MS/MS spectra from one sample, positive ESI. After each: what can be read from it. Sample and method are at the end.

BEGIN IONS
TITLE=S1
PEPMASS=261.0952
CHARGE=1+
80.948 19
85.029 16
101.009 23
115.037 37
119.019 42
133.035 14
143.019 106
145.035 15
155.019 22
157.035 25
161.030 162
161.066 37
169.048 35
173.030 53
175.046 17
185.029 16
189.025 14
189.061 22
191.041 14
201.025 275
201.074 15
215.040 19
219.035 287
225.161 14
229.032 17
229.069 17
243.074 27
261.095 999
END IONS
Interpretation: Losses from the precursor: C6H10O4 to 115.037. Fragments with one fitting formula: 85.029 C4H5O2+. Formula: undetermined. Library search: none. Retention time: 20 s.

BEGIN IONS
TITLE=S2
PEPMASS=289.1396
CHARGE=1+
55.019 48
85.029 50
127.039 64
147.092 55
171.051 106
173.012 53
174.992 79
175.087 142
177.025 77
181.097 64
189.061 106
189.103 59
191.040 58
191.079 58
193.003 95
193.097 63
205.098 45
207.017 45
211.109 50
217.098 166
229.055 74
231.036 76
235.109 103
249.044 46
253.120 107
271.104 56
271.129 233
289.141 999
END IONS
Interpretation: Composition C12H21N2O6+; not identified further. Retention time: 23 s.

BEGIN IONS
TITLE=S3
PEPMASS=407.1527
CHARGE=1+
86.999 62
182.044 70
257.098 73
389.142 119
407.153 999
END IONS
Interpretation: Ion C19H21F2N4O4+, likely [M+H]+ of C19H20F2N4O4; structure open. (p = 0.70). Retention time: 29 s.
Fragment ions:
  86.999 C2FN2O+
  182.044 C8H8NO4+
  257.098 C13H15F2O3+ loss of C6H6N4O
  389.142 C19H19F2N4O3+ loss of H2O
  407.153 C19H21F2N4O4+ (precursor)

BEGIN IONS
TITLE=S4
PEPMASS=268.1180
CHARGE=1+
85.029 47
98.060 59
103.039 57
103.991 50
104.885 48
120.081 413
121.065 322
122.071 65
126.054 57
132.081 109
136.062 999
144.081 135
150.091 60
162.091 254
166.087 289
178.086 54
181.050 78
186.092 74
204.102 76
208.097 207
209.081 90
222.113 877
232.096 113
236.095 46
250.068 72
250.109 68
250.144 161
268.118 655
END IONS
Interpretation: Ion formula probably C13H18NO5+. (p = 0.75). Retention time: 30 s.
Fragment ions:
  85.029 C4H5O2+ loss of C9H13NO3
  98.060 C5H8NO+ loss of C8H10O4
  103.039 C4H7O3+ loss of C9H11NO2
  120.081 C8H10N+ loss of C5H8O5
  121.065 C8H9O+ loss of C5H9NO4
  132.081 C9H10N+ loss of C4H8O5
  144.081 C10H10N+ loss of C3H8O5
  150.091 C9H12NO+ loss of C4H6O4
  162.091 C10H12NO+ loss of C3H6O4
  166.087 C9H12NO2+ loss of C4H6O3
  178.086 C10H12NO2+ loss of C3H6O3
  181.050 C9H9O4+ loss of C4H9NO
  186.092 C12H12NO+ loss of CH6O4
  204.102 C12H14NO2+ loss of CH2O2 + H2O
  208.097 C11H14NO3+ loss of C2H4O2
  209.081 C11H13O4+ loss of C2H5NO
  222.113 C12H16NO3+ loss of CH2O2
  232.096 C13H14NO3+ loss of 2 H2O
  268.118 C13H18NO5+ (precursor)

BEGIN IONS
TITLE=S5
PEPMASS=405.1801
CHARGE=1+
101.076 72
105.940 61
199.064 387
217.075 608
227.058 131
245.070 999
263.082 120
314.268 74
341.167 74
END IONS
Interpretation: Ranked ion formulas (unconfirmed): C16H29N4O6S+, score 0.14. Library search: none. Retention time: 44 s.

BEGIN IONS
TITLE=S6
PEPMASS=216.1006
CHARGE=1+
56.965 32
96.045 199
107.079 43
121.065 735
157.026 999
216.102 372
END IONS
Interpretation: Losses from the precursor: C3H9N to 157.026. Fragments with one fitting formula: 121.065 C8H9O+, 96.045 C5H6NO+. Formula: undetermined. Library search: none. Retention time: 45 s.

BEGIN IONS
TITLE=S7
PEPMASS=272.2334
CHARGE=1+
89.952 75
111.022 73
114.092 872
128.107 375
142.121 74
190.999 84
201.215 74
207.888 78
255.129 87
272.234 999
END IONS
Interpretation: Fragments with one fitting formula: 128.107 C7H14NO+, 114.092 C6H12NO+. Ranked ion formulas (unconfirmed): C14H30N3O2+, score 0.16. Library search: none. Retention time: 53 s.

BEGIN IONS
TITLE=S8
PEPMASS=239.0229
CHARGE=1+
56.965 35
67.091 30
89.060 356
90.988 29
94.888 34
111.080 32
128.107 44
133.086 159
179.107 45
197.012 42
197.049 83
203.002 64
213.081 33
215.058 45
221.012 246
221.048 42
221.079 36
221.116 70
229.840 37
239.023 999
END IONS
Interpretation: Losses from the precursor: H2O to 221.012, 2 H2O to 203.002, C2H2O to 197.012. Fragments with one fitting formula: 89.060 C4H9O2+. Possible markers: 89.060 (polyethylene glycol unit). Formula: undetermined. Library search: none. Retention time: 75 s.

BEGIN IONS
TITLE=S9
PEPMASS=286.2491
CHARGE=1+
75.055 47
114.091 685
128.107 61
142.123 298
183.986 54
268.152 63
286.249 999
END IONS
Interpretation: Ranked ion formulas (unconfirmed): C15H32N3O2+, score 0.70. The first would be C15H31N3O2 as [M+H]+. If C15H32N3O2+: assigned ions: 142.123 C8H16NO+, 128.107 C7H14NO+, 114.091 C6H12NO+, 75.055 C2H7N2O+. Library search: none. Retention time: 122 s.

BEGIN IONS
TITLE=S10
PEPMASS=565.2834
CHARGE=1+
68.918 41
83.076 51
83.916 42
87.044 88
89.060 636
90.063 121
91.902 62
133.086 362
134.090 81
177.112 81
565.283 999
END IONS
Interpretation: Ion C24H46NaO13+, likely [M+Na]+ of C24H46O13; structure open. Another ion of the same compound would help confirm this. (p = 0.89). Retention time: 158 s.
Fragment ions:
  87.044 C4H7O2+
  89.060 C4H9O2+
  133.086 C6H13O3+
  177.112 C8H17O4+
  565.283 C24H46NaO13+ (precursor)

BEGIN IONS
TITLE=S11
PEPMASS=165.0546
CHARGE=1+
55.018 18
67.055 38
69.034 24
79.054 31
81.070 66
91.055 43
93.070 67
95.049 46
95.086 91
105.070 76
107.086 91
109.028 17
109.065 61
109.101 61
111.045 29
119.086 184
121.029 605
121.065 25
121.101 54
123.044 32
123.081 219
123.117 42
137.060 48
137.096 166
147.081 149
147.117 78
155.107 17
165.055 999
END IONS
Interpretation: Composition C9H9O3+; not identified further. Retention time: 159 s.

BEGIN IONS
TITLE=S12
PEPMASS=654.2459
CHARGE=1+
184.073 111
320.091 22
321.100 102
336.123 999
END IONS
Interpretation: Ranked ion formulas (unconfirmed): C39H37NNaO7+, score 0.12. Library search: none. Retention time: 210 s.

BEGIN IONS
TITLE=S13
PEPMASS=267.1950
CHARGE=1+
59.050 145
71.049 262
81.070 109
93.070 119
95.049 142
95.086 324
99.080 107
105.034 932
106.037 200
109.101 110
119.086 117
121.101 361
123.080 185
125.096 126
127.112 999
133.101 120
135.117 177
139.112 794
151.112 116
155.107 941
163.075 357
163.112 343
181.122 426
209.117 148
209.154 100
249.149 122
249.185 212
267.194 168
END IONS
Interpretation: Ion C16H27O3+, likely [M+H]+ of C16H26O3; structure open. (p = 0.76). Retention time: 223 s.
Fragment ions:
  59.050 C3H7O+
  71.049 C4H7O+ loss of C12H20O2
  81.070 C6H9+ loss of C10H18O3
  93.070 C7H9+ loss of C9H18O3
  95.049 C6H7O+ loss of C10H20O2
  95.086 C7H11+ loss of C9H16O3
  99.080 C6H11O+ loss of C10H16O2
  105.034 C7H5O+ loss of C9H22O2
  109.101 C8H13+ loss of C8H14O3
  119.086 C9H11+ loss of C7H16O3
  121.101 C9H13+ loss of C7H14O3
  123.080 C8H11O+ loss of C8H16O2
  125.096 C8H13O+ loss of C8H14O2
  127.112 C8H15O+ loss of C8H12O2
  133.101 C10H13+ loss of C6H14O3
  135.117 C10H15+ loss of C6H12O3
  139.112 C9H15O+ loss of C7H12O2
  151.112 C10H15O+ loss of C6H12O2
  155.107 C9H15O2+ loss of C7H12O
  163.112 C11H15O+ loss of C5H12O2
  181.122 C11H17O2+ loss of C5H10O
  209.117 C12H17O3+ loss of C4H10
  209.154 C13H21O2+ loss of C3H6O
  249.185 C16H25O2+ loss of H2O
  267.194 C16H27O3+ (precursor)

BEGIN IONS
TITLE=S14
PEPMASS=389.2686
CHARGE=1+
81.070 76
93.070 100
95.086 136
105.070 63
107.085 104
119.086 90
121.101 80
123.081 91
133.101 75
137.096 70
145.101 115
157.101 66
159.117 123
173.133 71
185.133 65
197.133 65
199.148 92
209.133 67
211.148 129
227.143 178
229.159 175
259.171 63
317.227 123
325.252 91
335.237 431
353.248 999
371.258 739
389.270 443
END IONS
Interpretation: Likely CC(CCC(=O)O)C1CCC2C3C(O)C(O)C4CC(O)CCC4(C)C3CC(O)C12C or a close isomer (C24H40O6, [M+H-2H2O]+). Class: Steroids and steroid derivatives. (p = 0.82). Retention time: 227 s.
Possible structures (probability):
  3beta,7alpha,12alpha-Trihydroxychol-5-en-24-oic Acid, CC(CCC(=O)O)C1CCC2C3C(O)C=C4CC(O)CCC4(C)C3CC(O)C12C as [M+H-H2O]+, p=0.11
  CC(CCC(=O)O)C1CCC2C3C(O)C(O)C4CC(O)CCC4(C)C3CC(O)C12C as [M+H-2H2O]+, p=0.05
  CC(CCC(=O)O)C1CCC2C3C(=O)C(O)C4CC(O)CCC4(C)C3CCC12C as [M+H-H2O]+, p=0.04
  other, p=0.80
Fragment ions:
  81.070 C6H9+
  93.070 C7H9+
  95.086 C7H11+
  105.070 C8H9+
  107.085 C8H11+
  119.086 C9H11+
  121.101 C9H13+
  123.081 C8H11O+
  133.101 C10H13+
  137.096 C9H13O+
  145.101 C11H13+
  157.101 C12H13+
  159.117 C12H15+
  173.133 C13H17+
  185.133 C14H17+
  197.133 C15H17+ loss of C9H20O4
  199.148 C15H19+ loss of C9H18O4
  209.133 C16H17+ loss of C8H20O4
  211.148 C16H19+ loss of C8H18O4
  227.143 C16H19O+ loss of C8H18O3
  229.159 C16H21O+ loss of C8H16O3
  259.171 C17H23O2+ loss of C7H14O2
  317.227 C24H29+ loss of H8O4
  325.252 C23H33O+ loss of CH2O2 + H2O
  335.237 C24H31O+ loss of 3 H2O
  353.248 C24H33O2+ loss of 2 H2O
  371.258 C24H35O3+ loss of H2O
  389.270 C24H37O4+ (precursor)

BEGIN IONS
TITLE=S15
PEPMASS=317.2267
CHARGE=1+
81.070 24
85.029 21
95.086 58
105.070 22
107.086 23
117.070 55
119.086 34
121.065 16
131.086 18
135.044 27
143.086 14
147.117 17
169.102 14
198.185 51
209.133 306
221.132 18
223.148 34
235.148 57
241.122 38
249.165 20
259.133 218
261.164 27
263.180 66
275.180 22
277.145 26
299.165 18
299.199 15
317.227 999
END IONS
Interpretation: Fragments with one fitting formula: 147.117 C11H15+, 131.086 C10H11+, 119.086 C9H11+, 117.070 C9H9+, 107.086 C8H11+, 105.070 C8H9+, 95.086 C7H11+, 85.029 C4H5O2+, 81.070 C6H9+. Formula: undetermined. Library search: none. Retention time: 240 s.

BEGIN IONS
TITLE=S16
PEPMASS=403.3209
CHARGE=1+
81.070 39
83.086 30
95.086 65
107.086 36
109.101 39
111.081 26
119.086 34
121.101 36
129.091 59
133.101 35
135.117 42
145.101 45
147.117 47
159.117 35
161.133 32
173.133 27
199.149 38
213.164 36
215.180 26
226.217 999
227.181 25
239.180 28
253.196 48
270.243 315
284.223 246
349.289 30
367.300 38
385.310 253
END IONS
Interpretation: Composition C26H43O3+; not identified further. Some main peaks are unassigned, so the spectrum may be mixed. Retention time: 251 s.

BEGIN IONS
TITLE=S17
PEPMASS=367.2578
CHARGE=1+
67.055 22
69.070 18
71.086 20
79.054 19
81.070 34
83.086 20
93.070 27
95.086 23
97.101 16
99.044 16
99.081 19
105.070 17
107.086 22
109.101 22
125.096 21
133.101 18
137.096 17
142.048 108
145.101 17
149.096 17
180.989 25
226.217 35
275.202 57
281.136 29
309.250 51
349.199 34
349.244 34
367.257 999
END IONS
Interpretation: [M+Na]+ of C18H36N2O4; a weak lead is CCCCCCCCCCCC(=O)NCCN(CCO)CC(=O)O or something close to it. (p = 0.56). Retention time: 253 s.
Possible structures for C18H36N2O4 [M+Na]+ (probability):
  CCCCCCCCCCCC(=O)NCCN(CCO)CC(=O)O, p=0.56
  other, p=0.44
Fragment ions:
  67.055 C5H7+
  69.070 C5H9+
  71.086 C5H11+
  79.054 C6H7+
  81.070 C6H9+
  83.086 C6H11+
  93.070 C7H9+
  95.086 C7H11+
  97.101 C7H13+
  99.044 C5H7O2+
  99.081 C6H11O+
  105.070 C8H9+
  107.086 C8H11+
  109.101 C8H13+
  125.096 C8H13O+
  133.101 C10H13+
  137.096 C9H13O+
  142.048 C4H9NNaO3+
  145.101 C11H13+
  149.096 C10H13O+
  226.217 C14H28NO+ loss of C4H8NNaO3
  275.202 C18H27O2+ loss of H9N2NaO2
  367.257 C18H36N2NaO4+ (precursor)

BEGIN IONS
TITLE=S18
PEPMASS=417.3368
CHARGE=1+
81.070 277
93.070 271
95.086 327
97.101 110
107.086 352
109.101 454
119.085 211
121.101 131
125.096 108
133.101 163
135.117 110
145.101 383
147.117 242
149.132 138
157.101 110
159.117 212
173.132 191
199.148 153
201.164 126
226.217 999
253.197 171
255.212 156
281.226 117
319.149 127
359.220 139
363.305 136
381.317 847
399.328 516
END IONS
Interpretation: Composition C27H45O3+; not identified further. Class: Steroids and steroid derivatives. (p = 1.00). Retention time: 263 s.
Possible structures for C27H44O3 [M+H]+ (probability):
  Secalciferol, C=C1CCC(O)CC1=CC=C1CCCC2(C)C1CCC2C(C)CCC(O)C(C)(C)O, p=0.30
  epoxy-7alpha-hydroxycholesterol, CC(CCC1OC1(C)C)C1CCC2C3C(O)C=C4CC(O)CCC4(C)C3CCC12C, p=0.08
  Calcitriol, C=C1C(=CC=C2CCCC3(C)C2CCC3C(C)CCCC(C)(C)O)CC(O)CC1O, p=0.05
  C=C1CCC(O)CC1=CC=C1CCCC2(C)C1CCC2C(C)CCCC(C)(O)CO, p=0.05
  20S,23-dihydroxycholecalciferol, C=C1CCC(O)CC1=CC=C1CCCC2(C)C1CCC2C(C)(O)CC(O)CC(C)C, p=0.04
  other, p=0.48
Fragment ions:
  81.070 C6H9+
  93.070 C7H9+
  95.086 C7H11+
  97.101 C7H13+
  107.086 C8H11+
  109.101 C8H13+
  119.085 C9H11+
  121.101 C9H13+
  125.096 C8H13O+
  133.101 C10H13+
  135.117 C10H15+
  145.101 C11H13+
  147.117 C11H15+
  149.132 C11H17+
  157.101 C12H13+
  159.117 C12H15+
  173.132 C13H17+
  199.148 C15H19+
  201.164 C15H21+
  255.212 C19H27+ loss of C8H18O3
  363.305 C27H39+ loss of 3 H2O
  381.317 C27H41O+ loss of 2 H2O

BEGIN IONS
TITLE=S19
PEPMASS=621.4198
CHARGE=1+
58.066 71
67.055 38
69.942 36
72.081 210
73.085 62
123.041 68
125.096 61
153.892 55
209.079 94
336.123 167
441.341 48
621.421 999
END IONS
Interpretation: Composition C30H62NaO11+; not identified further. Another ion of the same compound would help confirm this. Retention time: 270 s.

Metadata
Sample origin: Homo sapiens
Instrument: Q Exactive
Material: feces swab
Time: day 14
Treatment: bacteriophage therapy with antibiotics
Extract: ethanol-water (9:1)
Clinical group: Staphylococcus aureus device infection
Method: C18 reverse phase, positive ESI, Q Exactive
Project: Bacteriophage
